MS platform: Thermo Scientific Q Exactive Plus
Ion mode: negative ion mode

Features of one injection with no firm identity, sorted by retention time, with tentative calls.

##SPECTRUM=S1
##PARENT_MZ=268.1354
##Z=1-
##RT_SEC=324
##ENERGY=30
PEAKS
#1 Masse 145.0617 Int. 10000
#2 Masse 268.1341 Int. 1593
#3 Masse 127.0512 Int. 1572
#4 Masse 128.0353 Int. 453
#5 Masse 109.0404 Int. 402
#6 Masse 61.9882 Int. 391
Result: No confident formula. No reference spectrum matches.

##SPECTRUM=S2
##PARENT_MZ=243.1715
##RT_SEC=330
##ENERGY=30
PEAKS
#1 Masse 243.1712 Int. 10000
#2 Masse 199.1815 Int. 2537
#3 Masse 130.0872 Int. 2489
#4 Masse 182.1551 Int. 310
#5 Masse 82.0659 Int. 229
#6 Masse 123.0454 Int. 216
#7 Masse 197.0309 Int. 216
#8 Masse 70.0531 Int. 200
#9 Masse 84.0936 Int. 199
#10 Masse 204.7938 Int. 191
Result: Ion C12H23N2O3-, likely [M-H]- of C12H24N2O3; structure open. Likely class: Carboxylic acids and derivatives.
Peaks:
  m/z 82.0659 C5H8N-
  m/z 123.0454 C7H7O2-
  m/z 130.0872 C6H12NO2-
  m/z 182.1551 C11H20NO- loss of CH3NO2
  m/z 199.1815 C11H23N2O- loss of CO2
  m/z 243.1712 C12H23N2O3- (precursor)
Structure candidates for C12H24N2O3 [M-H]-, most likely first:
  Leucylleucine, CC(C)CC(N)C(=O)NC(CC(C)C)C(=O)O 30%
  H-Leu-Ile-OH, CCC(C)C(NC(=O)C(N)CC(C)C)C(=O)O 13%
  H-Ile-Leu-OH, CCC(C)C(N)C(=O)NC(CC(C)C)C(=O)O 5%
  Isoleucylisoleucine, CCC(C)C(N)C(=O)NC(C(=O)O)C(C)CC 4%
  other 48%

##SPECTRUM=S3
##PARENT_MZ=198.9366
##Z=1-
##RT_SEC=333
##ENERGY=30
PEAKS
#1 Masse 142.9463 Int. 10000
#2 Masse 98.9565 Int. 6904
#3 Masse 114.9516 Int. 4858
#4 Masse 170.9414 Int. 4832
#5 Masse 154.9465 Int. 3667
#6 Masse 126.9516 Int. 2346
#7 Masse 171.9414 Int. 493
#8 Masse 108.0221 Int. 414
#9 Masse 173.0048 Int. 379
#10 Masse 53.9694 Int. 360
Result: Likely inorganic or metal-containing ion.

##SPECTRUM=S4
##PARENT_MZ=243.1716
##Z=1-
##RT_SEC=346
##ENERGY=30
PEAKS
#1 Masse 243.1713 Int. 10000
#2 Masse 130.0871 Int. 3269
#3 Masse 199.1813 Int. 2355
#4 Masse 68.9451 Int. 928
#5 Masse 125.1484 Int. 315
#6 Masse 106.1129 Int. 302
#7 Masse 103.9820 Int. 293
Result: Ion C12H23N2O3-, likely [M-H]- of C12H24N2O3; structure open. Likely class: Carboxylic acids and derivatives.
Peaks:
  m/z 130.0871 C6H12NO2-
  m/z 199.1813 C11H23N2O- loss of CO2
  m/z 243.1713 C12H23N2O3- (precursor)
Structure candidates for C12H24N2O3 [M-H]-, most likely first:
  Leucylleucine, CC(C)CC(N)C(=O)NC(CC(C)C)C(=O)O 30%
  H-Leu-Ile-OH, CCC(C)C(NC(=O)C(N)CC(C)C)C(=O)O 13%
  H-Ile-Leu-OH, CCC(C)C(N)C(=O)NC(CC(C)C)C(=O)O 5%
  Isoleucylisoleucine, CCC(C)C(N)C(=O)NC(C(=O)O)C(C)CC 4%
  other 48%

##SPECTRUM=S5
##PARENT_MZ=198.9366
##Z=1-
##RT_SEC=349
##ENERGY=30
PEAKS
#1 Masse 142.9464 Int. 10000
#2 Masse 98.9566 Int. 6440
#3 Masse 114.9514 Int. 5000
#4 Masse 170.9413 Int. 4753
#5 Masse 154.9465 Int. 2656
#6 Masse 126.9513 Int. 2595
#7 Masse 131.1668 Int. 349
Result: Likely inorganic or metal-containing ion.

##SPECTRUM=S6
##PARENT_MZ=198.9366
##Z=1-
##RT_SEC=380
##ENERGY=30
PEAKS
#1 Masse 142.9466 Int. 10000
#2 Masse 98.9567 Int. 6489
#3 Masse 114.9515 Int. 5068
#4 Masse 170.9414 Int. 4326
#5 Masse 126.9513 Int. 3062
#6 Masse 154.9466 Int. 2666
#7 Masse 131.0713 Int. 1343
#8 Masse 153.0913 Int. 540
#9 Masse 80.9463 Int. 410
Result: Likely inorganic or metal-containing ion.

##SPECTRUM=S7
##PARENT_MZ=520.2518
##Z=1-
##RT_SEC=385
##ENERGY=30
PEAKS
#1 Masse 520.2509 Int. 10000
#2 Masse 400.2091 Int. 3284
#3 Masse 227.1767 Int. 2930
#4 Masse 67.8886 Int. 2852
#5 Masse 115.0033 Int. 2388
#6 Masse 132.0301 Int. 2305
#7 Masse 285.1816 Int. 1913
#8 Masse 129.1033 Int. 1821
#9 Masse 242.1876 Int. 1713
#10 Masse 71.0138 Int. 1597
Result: No confident formula. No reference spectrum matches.

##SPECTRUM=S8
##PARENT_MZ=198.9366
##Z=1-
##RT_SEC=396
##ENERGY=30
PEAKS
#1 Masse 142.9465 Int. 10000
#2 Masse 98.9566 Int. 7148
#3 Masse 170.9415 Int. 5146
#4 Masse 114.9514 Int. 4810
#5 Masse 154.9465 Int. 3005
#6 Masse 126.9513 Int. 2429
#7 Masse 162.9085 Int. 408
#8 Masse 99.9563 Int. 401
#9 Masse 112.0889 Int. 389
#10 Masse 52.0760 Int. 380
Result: Likely inorganic or metal-containing ion.

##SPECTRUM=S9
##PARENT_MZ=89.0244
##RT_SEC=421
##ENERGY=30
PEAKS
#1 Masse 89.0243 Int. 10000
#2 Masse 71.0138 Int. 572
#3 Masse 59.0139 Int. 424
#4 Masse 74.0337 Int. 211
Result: Ion C3H5O3-, likely [M-H]- of C3H6O3; structure open.
Peaks:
  m/z 59.0139 C2H3O2- loss of CH2O
  m/z 71.0138 C3H3O2- loss of H2O
  m/z 89.0243 C3H5O3- (precursor)
Structure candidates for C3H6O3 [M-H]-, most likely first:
  2-(hydroxymethyl)oxiran-2-ol, OCC1(O)CO1 28%
  Glyceraldehyde, O=CC(O)CO 16%
  3-(hydroxymethyl)oxiran-2-ol, OCC1OC1O 13%
  Dihydroxyacetone, O=C(CO)CO 6%
  other 37%

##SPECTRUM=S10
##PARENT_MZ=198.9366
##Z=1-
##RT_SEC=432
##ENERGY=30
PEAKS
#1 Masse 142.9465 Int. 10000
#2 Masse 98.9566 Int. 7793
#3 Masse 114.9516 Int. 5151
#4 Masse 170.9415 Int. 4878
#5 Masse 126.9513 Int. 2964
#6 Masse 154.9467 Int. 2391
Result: Likely inorganic or metal-containing ion.

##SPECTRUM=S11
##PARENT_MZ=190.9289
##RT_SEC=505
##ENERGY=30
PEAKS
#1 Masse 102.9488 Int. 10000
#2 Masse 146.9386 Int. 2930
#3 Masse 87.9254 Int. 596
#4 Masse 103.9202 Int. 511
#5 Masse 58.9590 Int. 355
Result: Likely inorganic or metal-containing ion.

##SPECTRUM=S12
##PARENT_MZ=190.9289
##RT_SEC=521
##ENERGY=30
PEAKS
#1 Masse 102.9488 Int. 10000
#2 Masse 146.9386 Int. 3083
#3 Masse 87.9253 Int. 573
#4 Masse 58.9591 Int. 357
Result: Likely inorganic or metal-containing ion.

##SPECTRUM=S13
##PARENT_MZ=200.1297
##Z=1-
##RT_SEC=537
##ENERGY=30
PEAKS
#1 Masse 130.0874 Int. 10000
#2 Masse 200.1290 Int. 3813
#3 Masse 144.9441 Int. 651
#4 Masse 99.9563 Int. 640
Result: Ion C10H18NO3-, likely [M-H]- of C10H19NO3; structure open. Likely class: Carboxylic acids and derivatives.
Peaks:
  m/z 130.0874 C6H12NO2- loss of C4H6O
  m/z 200.1290 C10H18NO3- (precursor)
Structure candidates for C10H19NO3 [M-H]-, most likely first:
  C4:0 N-Acyl Leucine, CCCC(=O)NC(CC(C)C)C(=O)O 14%
  N-butyryl-isoleucine, CCCC(=O)NC(C(=O)O)C(C)CC 4%
  other 82%

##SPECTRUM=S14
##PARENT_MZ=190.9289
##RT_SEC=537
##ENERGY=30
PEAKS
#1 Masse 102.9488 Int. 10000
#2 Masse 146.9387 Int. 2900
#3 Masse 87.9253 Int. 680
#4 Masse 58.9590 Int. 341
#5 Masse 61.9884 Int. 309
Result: Likely inorganic or metal-containing ion.

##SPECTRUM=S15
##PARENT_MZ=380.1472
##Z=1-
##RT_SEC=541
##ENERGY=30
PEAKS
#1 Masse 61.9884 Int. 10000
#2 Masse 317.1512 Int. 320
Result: Ion formula probably C17H22N3O7-. This scan alone may not settle the call.

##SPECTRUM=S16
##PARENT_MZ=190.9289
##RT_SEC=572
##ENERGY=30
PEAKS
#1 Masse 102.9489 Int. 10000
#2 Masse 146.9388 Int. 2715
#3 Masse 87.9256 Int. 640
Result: Likely inorganic or metal-containing ion.

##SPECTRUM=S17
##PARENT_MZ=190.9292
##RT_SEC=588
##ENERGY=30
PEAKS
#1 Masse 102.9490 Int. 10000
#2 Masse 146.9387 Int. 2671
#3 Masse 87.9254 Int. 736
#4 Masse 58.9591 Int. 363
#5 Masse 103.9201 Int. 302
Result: Likely inorganic or metal-containing ion.

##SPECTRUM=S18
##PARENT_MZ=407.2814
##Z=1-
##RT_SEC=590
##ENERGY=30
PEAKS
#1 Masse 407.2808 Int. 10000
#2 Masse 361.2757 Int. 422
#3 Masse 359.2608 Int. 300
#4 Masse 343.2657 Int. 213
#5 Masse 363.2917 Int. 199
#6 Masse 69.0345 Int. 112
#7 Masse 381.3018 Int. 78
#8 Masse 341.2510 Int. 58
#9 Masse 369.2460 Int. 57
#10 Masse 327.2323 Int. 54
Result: Composition C24H39O5-; not identified further.

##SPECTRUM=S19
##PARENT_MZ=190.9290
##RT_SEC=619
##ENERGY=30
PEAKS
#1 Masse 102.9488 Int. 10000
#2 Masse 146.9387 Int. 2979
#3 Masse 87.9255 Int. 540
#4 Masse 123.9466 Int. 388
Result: Likely inorganic or metal-containing ion.

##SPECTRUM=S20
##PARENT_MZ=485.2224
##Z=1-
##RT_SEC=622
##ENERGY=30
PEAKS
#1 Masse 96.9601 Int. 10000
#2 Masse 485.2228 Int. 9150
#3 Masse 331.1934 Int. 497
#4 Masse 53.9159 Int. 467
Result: Ion C24H37O8S-, likely [M-H]- of C24H38O8S; structure open. Likely class: Steroids and steroid derivatives.
Peaks:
  m/z 96.9601 HO4S-
  m/z 485.2228 C24H37O8S- (precursor)
Structure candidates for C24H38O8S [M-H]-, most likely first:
  CC(CCC(=O)O)C1CCC2C3C(OS(=O)(=O)O)CC4CC(=O)CCC4(C)C3CC(O)C12C 23%
  CC(CCC(=O)O)C1CCC2C3C(O)CC4CC(OS(=O)(=O)O)CCC4(C)C3CC(=O)C12C (in silico) 5%
  other 72%

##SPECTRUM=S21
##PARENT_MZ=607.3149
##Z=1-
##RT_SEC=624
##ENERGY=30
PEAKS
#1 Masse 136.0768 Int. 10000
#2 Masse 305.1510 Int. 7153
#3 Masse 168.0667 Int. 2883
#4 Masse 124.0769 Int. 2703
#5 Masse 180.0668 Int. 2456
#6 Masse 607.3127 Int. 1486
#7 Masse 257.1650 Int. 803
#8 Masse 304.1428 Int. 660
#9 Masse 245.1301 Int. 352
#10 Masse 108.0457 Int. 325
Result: Ion C33H43N4O7-, likely [M-H]- of C33H44N4O7; structure open. Likely class: Tetrapyrroles and derivatives.
Peaks:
  m/z 124.0769 C7H10NO-
  m/z 136.0768 C8H10NO-
  m/z 168.0667 C8H10NO3-
  m/z 180.0668 C9H10NO3-
  m/z 257.1650 C16H21N2O-
  m/z 305.1510 C16H21N2O4-
  m/z 607.3127 C33H43N4O7- (precursor)

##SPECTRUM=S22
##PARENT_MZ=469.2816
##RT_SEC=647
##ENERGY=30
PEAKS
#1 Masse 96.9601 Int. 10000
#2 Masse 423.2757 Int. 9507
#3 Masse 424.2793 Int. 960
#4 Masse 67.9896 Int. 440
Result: Ion formula probably C25H41O8-. The spectrum may be mixed.

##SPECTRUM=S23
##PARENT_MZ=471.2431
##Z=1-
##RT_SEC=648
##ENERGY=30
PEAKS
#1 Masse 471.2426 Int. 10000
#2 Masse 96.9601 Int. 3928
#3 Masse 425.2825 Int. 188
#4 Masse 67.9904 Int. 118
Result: [M-H]- of C24H40O7S; a weak lead is Ursodeoxycholic acid 3-sulfate, CC(CCC(=O)O)C1CCC2C3C(O)CC4CC(OS(=O)(=O)O)CCC4(C)C3CCC12C or something close to it. Likely class: Steroids and steroid derivatives.
Peaks:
  m/z 96.9601 HO4S-
  m/z 471.2426 C24H39O7S- (precursor)
Structure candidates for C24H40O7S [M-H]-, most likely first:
  3-Ketopetromyzonol sulfate, CC(CCCOS(=O)(=O)O)C1CCC2C3C(O)CC4CC(=O)CCC4(C)C3CC(O)C12C 11%
  CC(CCC(=O)O)C1CCC2C3CCC4CC(OS(=O)(=O)O)CCC4(C)C3CC(O)C12C 9%
  Ursodeoxycholic acid 3-sulfate, CC(CCC(=O)O)C1CCC2C3C(O)CC4CC(OS(=O)(=O)O)CCC4(C)C3CCC12C 9%
  deoxycholic acid 12-sulfate, CC(CCC(=O)O)C1CCC2C3CCC4CC(O)CCC4(C)C3CC(OS(=O)(=O)O)C12C 7%
  other 64%

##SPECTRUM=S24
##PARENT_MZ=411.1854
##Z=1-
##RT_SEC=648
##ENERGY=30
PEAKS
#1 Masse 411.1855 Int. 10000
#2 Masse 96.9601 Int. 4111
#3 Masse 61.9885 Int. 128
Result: Ion formula probably C21H31O6S-.
Peaks:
  m/z 96.9601 HO4S-
  m/z 411.1855 C21H31O6S- (precursor)
Structure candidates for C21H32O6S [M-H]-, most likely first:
  17-Hydroxypregnenolone sulfate, CC(=O)C1(O)CCC2C3CC=C4CC(OS(=O)(=O)O)CCC4(C)C3CCC21C 37%
  other 63%

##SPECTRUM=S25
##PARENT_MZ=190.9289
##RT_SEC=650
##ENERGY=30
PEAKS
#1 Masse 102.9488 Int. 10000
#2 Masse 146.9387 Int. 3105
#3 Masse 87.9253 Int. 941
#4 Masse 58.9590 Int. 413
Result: Likely inorganic or metal-containing ion.

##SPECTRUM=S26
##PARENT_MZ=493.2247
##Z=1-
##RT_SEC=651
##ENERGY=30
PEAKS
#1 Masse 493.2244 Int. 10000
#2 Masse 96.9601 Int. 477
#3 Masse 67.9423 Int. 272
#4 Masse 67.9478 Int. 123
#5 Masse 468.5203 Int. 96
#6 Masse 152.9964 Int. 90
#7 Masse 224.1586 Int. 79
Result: Ion C24H38NaO7S-, likely [M+Na-2H]- of C24H40O7S; structure open. Another ion of the same compound would help confirm this.
Peaks:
  m/z 96.9601 HO4S-
  m/z 493.2244 C24H38NaO7S- (precursor)

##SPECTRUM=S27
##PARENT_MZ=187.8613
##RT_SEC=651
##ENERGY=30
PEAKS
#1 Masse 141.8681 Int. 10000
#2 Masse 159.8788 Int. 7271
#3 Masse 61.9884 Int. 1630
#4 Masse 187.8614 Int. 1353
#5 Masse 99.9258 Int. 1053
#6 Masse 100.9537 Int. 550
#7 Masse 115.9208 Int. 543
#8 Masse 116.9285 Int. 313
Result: Likely inorganic or metal-containing ion.

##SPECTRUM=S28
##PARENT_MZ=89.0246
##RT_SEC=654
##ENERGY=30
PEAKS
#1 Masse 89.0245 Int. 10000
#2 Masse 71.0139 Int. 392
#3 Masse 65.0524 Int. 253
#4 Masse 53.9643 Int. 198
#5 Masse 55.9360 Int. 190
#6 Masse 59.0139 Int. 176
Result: [M-H]- of C3H6O3; a weak lead is Glyceraldehyde, O=CC(O)CO or something close to it.

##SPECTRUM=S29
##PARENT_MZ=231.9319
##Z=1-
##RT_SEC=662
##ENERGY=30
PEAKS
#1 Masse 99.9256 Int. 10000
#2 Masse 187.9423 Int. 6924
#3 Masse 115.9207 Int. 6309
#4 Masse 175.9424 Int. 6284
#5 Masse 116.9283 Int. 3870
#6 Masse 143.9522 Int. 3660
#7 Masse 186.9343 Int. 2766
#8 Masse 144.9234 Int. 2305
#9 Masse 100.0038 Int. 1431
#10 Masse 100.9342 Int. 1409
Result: Likely inorganic or metal-containing ion.

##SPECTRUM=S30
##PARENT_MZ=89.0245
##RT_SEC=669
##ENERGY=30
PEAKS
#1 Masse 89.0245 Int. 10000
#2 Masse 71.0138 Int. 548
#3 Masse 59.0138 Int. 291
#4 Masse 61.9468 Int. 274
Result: Ion C3H5O3-, likely [M-H]- of C3H6O3; structure open.
Peaks:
  m/z 59.0138 C2H3O2- loss of CH2O
  m/z 71.0138 C3H3O2- loss of H2O
  m/z 89.0245 C3H5O3- (precursor)
Structure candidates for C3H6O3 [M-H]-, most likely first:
  2-(hydroxymethyl)oxiran-2-ol, OCC1(O)CO1 30%
  Glyceraldehyde, O=CC(O)CO 11%
  Dihydroxyacetone, O=C(CO)CO 7%
  other 52%
